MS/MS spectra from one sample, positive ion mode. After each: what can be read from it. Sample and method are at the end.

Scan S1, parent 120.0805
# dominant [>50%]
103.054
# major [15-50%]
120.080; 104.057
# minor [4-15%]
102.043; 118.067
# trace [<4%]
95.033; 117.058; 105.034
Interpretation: Best ion formula, uncertain: C8H10N+. This scan alone may not settle the call. It comes off at 0.4 min.
Annotated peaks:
120.080 = C8H10N+ precursor
103.054 = C8H7+

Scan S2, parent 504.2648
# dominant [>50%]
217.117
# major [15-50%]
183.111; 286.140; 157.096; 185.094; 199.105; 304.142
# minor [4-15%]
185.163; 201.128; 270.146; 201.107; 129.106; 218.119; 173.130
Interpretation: [M+H]+ of C21H37N5O9; a weak lead is CCC(C)C(N)C(=O)NC(CO)C(=O)NC(CO)C(=O)N1CCCC1C(=O)NC(C(=O)O)C(C)O or something close to it. Class: Polypeptides. It comes off at 0.7 min.
Annotated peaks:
286.140 = C12H20N3O5+
217.117 = C9H17N2O4+
201.128 = C14H17O+
173.130 = C8H17N2O2+
157.096 = C7H13N2O2+
Ranked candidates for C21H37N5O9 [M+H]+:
0.11 CCC(C)C(N)C(=O)NC(CO)C(=O)NC(CO)C(=O)N1CCCC1C(=O)NC(C(=O)O)C(C)O
0.04 CC(C)C(NC(=O)C(N)C(C)O)C(=O)NC(CO)C(=O)N1CCCC1C(=O)NC(C(=O)O)C(C)O (in silico)
0.03 CC(C)C(N)C(=O)NC(C(=O)NC(CO)C(=O)N1CCCC1C(=O)NC(C(=O)O)C(C)O)C(C)O (in silico)
0.82 other

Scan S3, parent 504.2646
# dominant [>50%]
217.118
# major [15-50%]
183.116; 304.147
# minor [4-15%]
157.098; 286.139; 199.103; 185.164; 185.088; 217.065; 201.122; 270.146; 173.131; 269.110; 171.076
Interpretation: [M+H]+ of C21H37N5O9; a weak lead is CCC(C)C(N)C(=O)NC(CO)C(=O)NC(CO)C(=O)N1CCCC1C(=O)NC(C(=O)O)C(C)O or something close to it. Class: Polypeptides. It comes off at 0.8 min.
Annotated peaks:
286.139 = C12H20N3O5+
217.118 = C9H17N2O4+
201.122 = C9H17N2O3+
199.103 = C4H15N4O5+
185.164 = C10H21N2O+
183.116 = C14H15+
173.131 = C13H17+
171.076 = C7H11N2O3+
157.098 = C7H13N2O2+
Ranked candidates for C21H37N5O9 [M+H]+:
0.11 CCC(C)C(N)C(=O)NC(CO)C(=O)NC(CO)C(=O)N1CCCC1C(=O)NC(C(=O)O)C(C)O
0.04 CC(C)C(NC(=O)C(N)C(C)O)C(=O)NC(CO)C(=O)N1CCCC1C(=O)NC(C(=O)O)C(C)O (in silico)
0.03 CC(C)C(N)C(=O)NC(C(=O)NC(CO)C(=O)N1CCCC1C(=O)NC(C(=O)O)C(C)O)C(C)O (in silico)
0.82 other

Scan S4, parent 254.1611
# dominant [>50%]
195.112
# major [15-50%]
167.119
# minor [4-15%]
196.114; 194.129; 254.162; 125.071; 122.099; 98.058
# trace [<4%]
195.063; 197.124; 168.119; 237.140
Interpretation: [M+H]+ of C11H19N5O2; a weak lead is Verpacamide A, NC(N)=NCCCC1NC(=O)C2CCCN2C1=O or something close to it. Class: Carboxylic acids and derivatives. It comes off at 0.8 min.
Annotated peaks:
254.162 = C11H20N5O2+ precursor
195.112 = C10H15N2O2+
194.129 = C10H16N3O+
167.119 = C9H15N2O+
125.071 = C6H9N2O+
Ranked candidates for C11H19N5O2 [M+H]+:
0.58 Verpacamide A, NC(N)=NCCCC1NC(=O)C2CCCN2C1=O
0.42 other

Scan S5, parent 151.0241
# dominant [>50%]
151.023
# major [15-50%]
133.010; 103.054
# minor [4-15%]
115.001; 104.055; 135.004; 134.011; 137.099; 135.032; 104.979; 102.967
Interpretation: Best ion formula, uncertain: C4H7O6+. This scan alone may not settle the call. It comes off at 0.9 min.

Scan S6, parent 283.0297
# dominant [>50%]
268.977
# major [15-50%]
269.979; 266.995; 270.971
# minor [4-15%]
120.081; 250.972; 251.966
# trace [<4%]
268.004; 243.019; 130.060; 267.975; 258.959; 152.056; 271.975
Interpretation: Likely inorganic or metal-containing ion. This scan alone may not settle the call. It comes off at 0.9 min.

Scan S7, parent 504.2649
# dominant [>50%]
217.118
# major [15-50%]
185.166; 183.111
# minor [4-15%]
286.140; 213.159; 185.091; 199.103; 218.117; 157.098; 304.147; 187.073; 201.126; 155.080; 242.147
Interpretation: [M+H]+ of C21H37N5O9; a weak lead is CCC(C)C(N)C(=O)NC(CO)C(=O)NC(CO)C(=O)N1CCCC1C(=O)NC(C(=O)O)C(C)O or something close to it. Class: Polypeptides. It comes off at 1.2 min.
Annotated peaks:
286.140 = C12H20N3O5+
242.147 = C6H20N5O5+
218.117 = C13H16NO2+
217.118 = C9H17N2O4+
213.159 = C11H21N2O2+
201.126 = C14H17O+
199.103 = C4H15N4O5+
185.166 = C10H21N2O+
185.091 = C8H13N2O3+
157.098 = C7H13N2O2+
155.080 = C7H11N2O2+
Ranked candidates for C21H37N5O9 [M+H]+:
0.11 CCC(C)C(N)C(=O)NC(CO)C(=O)NC(CO)C(=O)N1CCCC1C(=O)NC(C(=O)O)C(C)O
0.04 CC(C)C(NC(=O)C(N)C(C)O)C(=O)NC(CO)C(=O)N1CCCC1C(=O)NC(C(=O)O)C(C)O (in silico)
0.03 CC(C)C(N)C(=O)NC(C(=O)NC(CO)C(=O)N1CCCC1C(=O)NC(C(=O)O)C(C)O)C(C)O (in silico)
0.82 other

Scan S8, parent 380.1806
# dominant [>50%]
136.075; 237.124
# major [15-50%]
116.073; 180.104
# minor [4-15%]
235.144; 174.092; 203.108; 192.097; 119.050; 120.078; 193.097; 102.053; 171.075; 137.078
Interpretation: Best ion formula, uncertain: C18H26N3O6+. It comes off at 1.4 min.
Annotated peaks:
237.124 = C12H17N2O3+
235.144 = C13H19N2O2+
203.108 = C13H15O2+
193.097 = C10H13N2O2+
192.097 = C6H14N3O4+
174.092 = C11H12NO+
171.075 = C7H11N2O3+
136.075 = C8H10NO+
119.050 = C8H7O+
102.053 = C4H8NO2+
Ranked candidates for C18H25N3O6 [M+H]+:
0.23 Thr-Tyr-Pro, CC(O)C(N)C(=O)NC(Cc1ccc(O)cc1)C(=O)N1CCCC1C(=O)O
0.09 Tyr-Thr-Pro, CC(O)C(NC(=O)C(N)Cc1ccc(O)cc1)C(=O)N1CCCC1C(=O)O
0.68 other

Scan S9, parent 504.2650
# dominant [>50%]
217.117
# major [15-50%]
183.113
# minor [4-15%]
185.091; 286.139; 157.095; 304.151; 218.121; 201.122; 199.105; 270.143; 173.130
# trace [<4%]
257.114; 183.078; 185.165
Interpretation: [M+H]+ of C21H37N5O9; a weak lead is CCC(C)C(N)C(=O)NC(CO)C(=O)NC(CO)C(=O)N1CCCC1C(=O)NC(C(=O)O)C(C)O or something close to it. Class: Polypeptides. It comes off at 2.0 min.
Annotated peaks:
304.151 = C12H22N3O6+
286.139 = C12H20N3O5+
270.143 = C12H20N3O4+
217.117 = C9H17N2O4+
201.122 = C9H17N2O3+
199.105 = C4H15N4O5+
185.091 = C8H13N2O3+
183.113 = C9H15N2O2+
173.130 = C13H17+
Ranked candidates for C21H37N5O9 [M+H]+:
0.11 CCC(C)C(N)C(=O)NC(CO)C(=O)NC(CO)C(=O)N1CCCC1C(=O)NC(C(=O)O)C(C)O
0.04 CC(C)C(NC(=O)C(N)C(C)O)C(=O)NC(CO)C(=O)N1CCCC1C(=O)NC(C(=O)O)C(C)O (in silico)
0.03 CC(C)C(N)C(=O)NC(C(=O)NC(CO)C(=O)N1CCCC1C(=O)NC(C(=O)O)C(C)O)C(C)O (in silico)
0.82 other

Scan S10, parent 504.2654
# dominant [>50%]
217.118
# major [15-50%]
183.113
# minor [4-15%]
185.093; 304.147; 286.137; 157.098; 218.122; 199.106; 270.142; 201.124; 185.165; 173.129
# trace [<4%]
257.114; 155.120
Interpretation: [M+H]+ of C21H37N5O9; a weak lead is CCC(C)C(N)C(=O)NC(CO)C(=O)NC(CO)C(=O)N1CCCC1C(=O)NC(C(=O)O)C(C)O or something close to it. Class: Polypeptides. It comes off at 2.1 min.
Annotated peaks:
217.118 = C9H17N2O4+
201.124 = C9H17N2O3+
199.106 = C9H15N2O3+
185.165 = C10H21N2O+
185.093 = C8H13N2O3+
183.113 = C9H15N2O2+
173.129 = C8H17N2O2+
157.098 = C7H13N2O2+
Ranked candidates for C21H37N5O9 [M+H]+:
0.11 CCC(C)C(N)C(=O)NC(CO)C(=O)NC(CO)C(=O)N1CCCC1C(=O)NC(C(=O)O)C(C)O
0.04 CC(C)C(NC(=O)C(N)C(C)O)C(=O)NC(CO)C(=O)N1CCCC1C(=O)NC(C(=O)O)C(C)O (in silico)
0.03 CC(C)C(N)C(=O)NC(C(=O)NC(CO)C(=O)N1CCCC1C(=O)NC(C(=O)O)C(C)O)C(C)O (in silico)
0.82 other

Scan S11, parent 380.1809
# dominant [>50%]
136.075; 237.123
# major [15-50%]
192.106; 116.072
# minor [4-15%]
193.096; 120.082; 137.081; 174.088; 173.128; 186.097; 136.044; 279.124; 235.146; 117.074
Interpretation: [M+H]+ of C18H25N3O6; a weak lead is Tyr-Thr-Pro, CC(O)C(NC(=O)C(N)Cc1ccc(O)cc1)C(=O)N1CCCC1C(=O)O or something close to it. Class: Carboxylic acids and derivatives. This scan alone may not settle the call. It comes off at 2.1 min.
Annotated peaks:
279.124 = C15H19O5+
237.123 = C12H17N2O3+
193.096 = C10H13N2O2+
173.128 = C8H17N2O2+
136.075 = C8H10NO+
120.082 = C8H10N+
116.072 = C5H10NO2+
Ranked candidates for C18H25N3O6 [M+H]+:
0.57 Tyr-Thr-Pro, CC(O)C(NC(=O)C(N)Cc1ccc(O)cc1)C(=O)N1CCCC1C(=O)O
0.03 Thr-Tyr-Pro, CC(O)C(N)C(=O)NC(Cc1ccc(O)cc1)C(=O)N1CCCC1C(=O)O
0.40 other

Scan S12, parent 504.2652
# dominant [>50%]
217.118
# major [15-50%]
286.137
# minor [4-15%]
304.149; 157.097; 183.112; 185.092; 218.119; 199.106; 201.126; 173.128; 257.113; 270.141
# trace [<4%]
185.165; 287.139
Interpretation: [M+H]+ of C21H37N5O9; a weak lead is CCC(C)C(N)C(=O)NC(CO)C(=O)NC(CO)C(=O)N1CCCC1C(=O)NC(C(=O)O)C(C)O or something close to it. Class: Polypeptides. It comes off at 2.2 min.
Annotated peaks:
304.149 = C12H22N3O6+
270.141 = C7H20N5O6+
257.113 = C11H17N2O5+
218.119 = C13H16NO2+
217.118 = C9H17N2O4+
201.126 = C14H17O+
199.106 = C9H15N2O3+
185.092 = C8H13N2O3+
183.112 = C9H15N2O2+
173.128 = C8H17N2O2+
157.097 = C7H13N2O2+
Ranked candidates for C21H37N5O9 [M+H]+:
0.11 CCC(C)C(N)C(=O)NC(CO)C(=O)NC(CO)C(=O)N1CCCC1C(=O)NC(C(=O)O)C(C)O
0.04 CC(C)C(NC(=O)C(N)C(C)O)C(=O)NC(CO)C(=O)N1CCCC1C(=O)NC(C(=O)O)C(C)O (in silico)
0.03 CC(C)C(N)C(=O)NC(C(=O)NC(CO)C(=O)N1CCCC1C(=O)NC(C(=O)O)C(C)O)C(C)O (in silico)
0.82 other

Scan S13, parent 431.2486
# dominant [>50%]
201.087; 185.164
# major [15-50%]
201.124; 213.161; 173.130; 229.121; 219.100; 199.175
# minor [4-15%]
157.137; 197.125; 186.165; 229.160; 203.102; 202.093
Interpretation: Ion C19H35N4O7+, likely [M+H]+ of C19H34N4O7; structure open. This scan alone may not settle the call. It comes off at 2.2 min.
Annotated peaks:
229.160 = C16H21O+
229.121 = C15H17O2+
219.100 = C13H15O3+
203.102 = C8H15N2O4+
201.124 = C9H17N2O3+
201.087 = C8H13N2O4+
197.125 = C5H17N4O4+
185.164 = C10H21N2O+
173.130 = C8H17N2O2+

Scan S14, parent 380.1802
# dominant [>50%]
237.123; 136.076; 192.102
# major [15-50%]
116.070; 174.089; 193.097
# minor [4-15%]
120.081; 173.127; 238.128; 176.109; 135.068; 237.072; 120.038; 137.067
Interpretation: Best ion formula, uncertain: C18H26N3O6+. It comes off at 2.2 min.
Annotated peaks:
237.123 = C12H17N2O3+
193.097 = C10H13N2O2+
192.102 = C11H14NO2+
174.089 = C11H12NO+
173.127 = C8H17N2O2+
136.076 = C8H10NO+
120.081 = C8H10N+
116.070 = C5H10NO2+
Ranked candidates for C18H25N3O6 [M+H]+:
0.23 Thr-Tyr-Pro, CC(O)C(N)C(=O)NC(Cc1ccc(O)cc1)C(=O)N1CCCC1C(=O)O
0.09 Tyr-Thr-Pro, CC(O)C(NC(=O)C(N)Cc1ccc(O)cc1)C(=O)N1CCCC1C(=O)O
0.68 other

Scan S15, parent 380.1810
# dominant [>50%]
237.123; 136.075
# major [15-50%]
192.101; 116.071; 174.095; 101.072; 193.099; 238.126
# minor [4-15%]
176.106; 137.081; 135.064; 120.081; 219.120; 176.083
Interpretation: [M+H]+ of C18H25N3O6; a weak lead is Tyr-Thr-Pro, CC(O)C(NC(=O)C(N)Cc1ccc(O)cc1)C(=O)N1CCCC1C(=O)O or something close to it. Class: Carboxylic acids and derivatives. It comes off at 2.3 min.
Annotated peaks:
237.123 = C12H17N2O3+
193.099 = C15H13+
192.101 = C11H14NO2+
176.106 = C11H14NO+
136.075 = C8H10NO+
135.064 = C5H11O4+
120.081 = C8H10N+
116.071 = C5H10NO2+
101.072 = C4H9N2O+
Ranked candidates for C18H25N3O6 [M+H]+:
0.60 Tyr-Thr-Pro, CC(O)C(NC(=O)C(N)Cc1ccc(O)cc1)C(=O)N1CCCC1C(=O)O
0.04 Thr-Tyr-Pro, CC(O)C(N)C(=O)NC(Cc1ccc(O)cc1)C(=O)N1CCCC1C(=O)O
0.36 other

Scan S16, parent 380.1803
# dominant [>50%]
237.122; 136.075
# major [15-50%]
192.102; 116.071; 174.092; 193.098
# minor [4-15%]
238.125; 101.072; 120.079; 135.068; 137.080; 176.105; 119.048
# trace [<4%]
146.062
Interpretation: [M+H]+ of C18H25N3O6; a weak lead is Tyr-Thr-Pro, CC(O)C(NC(=O)C(N)Cc1ccc(O)cc1)C(=O)N1CCCC1C(=O)O or something close to it. Class: Carboxylic acids and derivatives. It comes off at 2.3 min.
Annotated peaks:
237.122 = C12H17N2O3+
193.098 = C10H13N2O2+
192.102 = C11H14NO2+
176.105 = C11H14NO+
174.092 = C11H12NO+
136.075 = C8H10NO+
119.048 = C8H7O+
116.071 = C5H10NO2+
101.072 = C4H9N2O+
Ranked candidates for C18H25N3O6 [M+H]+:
0.60 Tyr-Thr-Pro, CC(O)C(NC(=O)C(N)Cc1ccc(O)cc1)C(=O)N1CCCC1C(=O)O
0.04 Thr-Tyr-Pro, CC(O)C(N)C(=O)NC(Cc1ccc(O)cc1)C(=O)N1CCCC1C(=O)O
0.36 other

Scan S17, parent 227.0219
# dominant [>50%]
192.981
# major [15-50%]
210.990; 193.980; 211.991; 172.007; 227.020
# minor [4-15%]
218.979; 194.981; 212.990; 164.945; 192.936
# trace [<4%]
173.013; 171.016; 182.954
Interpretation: Likely inorganic or metal-containing ion. It comes off at 2.4 min.

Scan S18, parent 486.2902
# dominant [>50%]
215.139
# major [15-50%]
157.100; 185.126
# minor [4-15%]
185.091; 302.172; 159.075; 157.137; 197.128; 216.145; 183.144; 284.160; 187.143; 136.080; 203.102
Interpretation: Ion C22H40N5O7+, likely [M+H]+ of C22H39N5O7; structure open. Class: Polypeptides. It comes off at 2.7 min.
Annotated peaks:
302.172 = C13H24N3O5+
284.160 = C13H22N3O4+
216.145 = C8H18N5O2+
215.139 = C10H19N2O3+
203.102 = C8H15N2O4+
197.128 = C10H17N2O2+
187.143 = C9H19N2O2+
185.091 = C8H13N2O3+
157.100 = C12H13+

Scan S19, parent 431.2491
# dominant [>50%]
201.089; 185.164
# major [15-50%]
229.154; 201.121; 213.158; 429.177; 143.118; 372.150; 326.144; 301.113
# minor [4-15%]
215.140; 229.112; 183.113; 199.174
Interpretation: No formula scored well. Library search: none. It comes off at 2.7 min.

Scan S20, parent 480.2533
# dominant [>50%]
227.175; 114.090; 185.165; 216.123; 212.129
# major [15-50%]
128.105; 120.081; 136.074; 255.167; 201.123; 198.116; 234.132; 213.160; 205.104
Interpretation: Ranked ion formulas (unconfirmed): C20H38N3O10+ (score 0.11, explains 93%). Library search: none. It comes off at 2.8 min.

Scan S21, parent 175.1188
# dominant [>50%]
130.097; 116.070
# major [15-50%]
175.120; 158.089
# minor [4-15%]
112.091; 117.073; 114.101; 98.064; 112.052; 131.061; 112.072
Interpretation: Likely Arginine, NC(N)=NCCCC(N)C(=O)O or a close isomer (C6H14N4O2, [M+H]+). Class: Carboxylic acids and derivatives. It comes off at 2.9 min.
Annotated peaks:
175.120 = C6H15N4O2+ precursor
130.097 = C5H12N3O+
116.070 = C5H10NO2+
114.101 = C5H12N3+
Ranked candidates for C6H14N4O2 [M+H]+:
0.44 Arginine, NC(N)=NCCCC(N)C(=O)O
0.56 other

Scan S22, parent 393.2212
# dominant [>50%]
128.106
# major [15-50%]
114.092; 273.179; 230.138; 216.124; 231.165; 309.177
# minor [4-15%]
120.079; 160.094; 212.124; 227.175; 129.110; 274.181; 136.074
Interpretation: Best ion formula, uncertain: C17H33N2O8+. Class: Carboxylic acids and derivatives. It comes off at 3.0 min.
Annotated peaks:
273.179 = C13H25N2O4+
230.138 = C11H20NO4+
227.175 = C12H23N2O2+
216.124 = C10H18NO4+
128.106 = C7H14NO+
120.079 = C8H10N+
114.092 = C6H12NO+

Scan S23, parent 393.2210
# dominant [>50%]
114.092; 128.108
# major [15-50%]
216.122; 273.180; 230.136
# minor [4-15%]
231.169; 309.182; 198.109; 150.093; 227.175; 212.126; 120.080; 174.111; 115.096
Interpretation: Best ion formula, uncertain: C17H33N2O8+. Class: Carboxylic acids and derivatives. It comes off at 3.0 min.
Annotated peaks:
309.182 = C16H25N2O4+
273.180 = C13H25N2O4+
231.169 = C11H23N2O3+
230.136 = C11H20NO4+
227.175 = C12H23N2O2+
216.122 = C10H18NO4+
212.126 = C11H18NO3+
174.111 = C8H16NO3+
128.108 = C7H14NO+
120.080 = C8H10N+
114.092 = C6H12NO+

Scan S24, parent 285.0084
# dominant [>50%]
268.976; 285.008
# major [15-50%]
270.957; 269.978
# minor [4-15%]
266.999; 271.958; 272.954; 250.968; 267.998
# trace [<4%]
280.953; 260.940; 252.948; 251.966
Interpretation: Likely inorganic or metal-containing ion. It comes off at 3.0 min.

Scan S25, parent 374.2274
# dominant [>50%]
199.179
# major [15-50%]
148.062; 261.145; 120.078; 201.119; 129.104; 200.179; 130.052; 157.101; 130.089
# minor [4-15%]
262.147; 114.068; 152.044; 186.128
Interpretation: Best ion formula, uncertain: C17H32N3O6+. It comes off at 3.2 min.
Annotated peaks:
261.145 = C11H21N2O5+
199.179 = C11H23N2O+
186.128 = C13H16N+
157.101 = C12H13+
152.044 = C6H6N3O2+
Ranked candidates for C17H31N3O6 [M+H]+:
0.16 Leu-Leu-Glu, CC(C)CC(N)C(=O)NC(CC(C)C)C(=O)NC(CCC(=O)O)C(=O)O
0.09 Ile-Leu-Glu, CCC(C)C(N)C(=O)NC(CC(C)C)C(=O)NC(CCC(=O)O)C(=O)O
0.05 Ile-Ile-Glu, CCC(C)C(N)C(=O)NC(C(=O)NC(CCC(=O)O)C(=O)O)C(C)CC
0.70 other

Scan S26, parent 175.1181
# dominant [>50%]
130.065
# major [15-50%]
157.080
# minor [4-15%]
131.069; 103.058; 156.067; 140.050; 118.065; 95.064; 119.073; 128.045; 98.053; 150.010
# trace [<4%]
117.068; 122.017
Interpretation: Ion formula C6H15N4O2+; adduct and structure open. This scan alone may not settle the call. Much of the strong signal is not assigned to this ion. It comes off at 3.4 min.

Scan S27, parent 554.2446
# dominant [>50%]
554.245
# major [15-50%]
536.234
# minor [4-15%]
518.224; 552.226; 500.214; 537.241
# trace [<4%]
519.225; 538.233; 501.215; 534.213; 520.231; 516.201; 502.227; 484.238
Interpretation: Precursor loses H2O to 536.234, 2 H2O to 518.224, 3 H2O to 500.214. Ranked ion formulas (unconfirmed): C23H40NO14+ (score 0.71, explains 88%). If right, neutral C23H39NO14, [M+H]+. Under C23H40NO14+: fragment formulas: 536.234 C23H38NO13+, 518.224 C23H36NO12+, 500.214 C23H34NO11+, 484.238 C20H38NO12+. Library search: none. It comes off at 3.7 min.

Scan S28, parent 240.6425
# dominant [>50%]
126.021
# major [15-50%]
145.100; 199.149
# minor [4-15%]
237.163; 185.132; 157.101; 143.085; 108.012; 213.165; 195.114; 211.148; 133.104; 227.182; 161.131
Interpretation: No formula scored well. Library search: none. It comes off at 3.9 min.

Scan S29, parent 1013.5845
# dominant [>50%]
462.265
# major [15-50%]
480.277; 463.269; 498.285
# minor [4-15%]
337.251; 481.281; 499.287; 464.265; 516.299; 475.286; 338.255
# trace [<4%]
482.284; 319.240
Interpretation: Best ion formula, uncertain: C52H89N2O13S2+. Another ion of the same compound would help confirm this. It comes off at 3.9 min.

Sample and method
Source given for the study: animalia
Acquired on: maXis
Preparation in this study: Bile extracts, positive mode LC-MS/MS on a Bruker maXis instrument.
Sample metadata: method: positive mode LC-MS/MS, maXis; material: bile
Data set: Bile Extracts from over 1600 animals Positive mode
Keywords: Bile Acids, Animals, Bile Salts
MassIVE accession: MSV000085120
